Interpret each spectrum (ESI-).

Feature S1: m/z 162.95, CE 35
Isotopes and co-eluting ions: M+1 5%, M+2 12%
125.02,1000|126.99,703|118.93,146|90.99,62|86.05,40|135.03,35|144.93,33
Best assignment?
Ion formula probably C6H3Cl2O-. The selected precursor is its M+2 isotope peak. It comes off at 34.1 min.

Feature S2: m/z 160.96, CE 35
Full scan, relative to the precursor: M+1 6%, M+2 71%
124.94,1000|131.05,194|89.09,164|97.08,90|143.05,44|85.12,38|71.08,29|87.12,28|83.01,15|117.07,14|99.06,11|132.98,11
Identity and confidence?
Ion formula probably C6H3Cl2O-. This scan alone may not settle the call. It comes off at 34.1 min.

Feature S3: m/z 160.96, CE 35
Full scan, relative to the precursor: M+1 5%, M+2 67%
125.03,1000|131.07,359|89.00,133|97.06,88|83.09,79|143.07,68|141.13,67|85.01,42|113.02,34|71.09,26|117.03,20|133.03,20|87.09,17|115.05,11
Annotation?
Ion formula probably C6H3Cl2O-. May be an in-source fragment. It comes off at 34.1 min.

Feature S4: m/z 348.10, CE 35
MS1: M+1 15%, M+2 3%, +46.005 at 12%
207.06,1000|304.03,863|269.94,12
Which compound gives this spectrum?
[M-H]- of C16H19N3O4S; a weak lead is Ampicillin, CC1(C)SC2C(NC(=O)C(N)c3ccccc3)C(=O)N2C1C(=O)O or something close to it. It comes off at 34.2 min.
Structure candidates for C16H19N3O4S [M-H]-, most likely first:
- Ampicillin, CC1(C)SC2C(NC(=O)C(N)c3ccccc3)C(=O)N2C1C(=O)O, p=37%
- Penicillin T, CC1(C)SC2C(NC(=O)Cc3ccc(N)cc3)C(=O)N2C1C(=O)O, p=5%
- something else, p=58%

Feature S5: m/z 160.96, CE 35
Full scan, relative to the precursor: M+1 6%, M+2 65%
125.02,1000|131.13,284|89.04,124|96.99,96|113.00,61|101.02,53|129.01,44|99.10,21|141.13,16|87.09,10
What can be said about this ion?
Ion formula probably C6H3Cl2O-. May be an in-source fragment. It comes off at 34.2 min.

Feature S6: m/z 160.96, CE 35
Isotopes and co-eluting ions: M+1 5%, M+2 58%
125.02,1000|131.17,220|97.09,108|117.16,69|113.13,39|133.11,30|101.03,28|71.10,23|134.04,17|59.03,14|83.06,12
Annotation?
Ion formula probably C6H3Cl2O-. May be an in-source fragment. It comes off at 34.2 min.

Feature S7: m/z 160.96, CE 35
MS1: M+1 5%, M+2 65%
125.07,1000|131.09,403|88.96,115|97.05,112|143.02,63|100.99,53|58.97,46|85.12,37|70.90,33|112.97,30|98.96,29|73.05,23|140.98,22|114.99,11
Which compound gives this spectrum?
Ion formula probably C6H3Cl2O-. May be an in-source fragment. It comes off at 34.3 min.

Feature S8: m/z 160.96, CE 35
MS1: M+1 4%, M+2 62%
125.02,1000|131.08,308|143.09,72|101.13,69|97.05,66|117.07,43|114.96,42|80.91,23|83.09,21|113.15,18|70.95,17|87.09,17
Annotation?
Ion formula probably C6H3Cl2O-. May be an in-source fragment. It comes off at 34.3 min.

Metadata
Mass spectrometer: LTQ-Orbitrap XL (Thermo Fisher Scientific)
Sample: a blank or control run
Study: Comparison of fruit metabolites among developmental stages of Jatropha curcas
